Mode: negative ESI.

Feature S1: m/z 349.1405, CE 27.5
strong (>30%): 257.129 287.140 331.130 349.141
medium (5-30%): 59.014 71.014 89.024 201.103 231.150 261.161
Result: Likely formula C17H22N2O6 ([M-H]-, ion C17H21N2O6-).

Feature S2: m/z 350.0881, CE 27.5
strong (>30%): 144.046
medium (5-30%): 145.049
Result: Likely formula C16H17NO8 ([M-H]-, ion C16H16NO8-).
Assigned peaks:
- 144.046 = C9H6NO-
Chance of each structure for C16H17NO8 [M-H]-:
- O=C(O)c1cc(OC2OC(CO)C(O)C(O)C2O)nc2ccccc12 (in silico) (0.07)
- O=C(O)c1nc2ccccc2cc1OC1OC(CO)C(O)C(O)C1O (in silico) (0.06)
- something else (0.87)

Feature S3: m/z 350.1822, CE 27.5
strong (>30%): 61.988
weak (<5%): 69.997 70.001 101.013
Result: Best ion formula, uncertain: C15H28NO8-.

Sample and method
Study organism: Laurus nobilis
Acquired on: Q Exactive
Title: Reference metabolome of Laurus nobilis, several tissues, redundant spectra removed
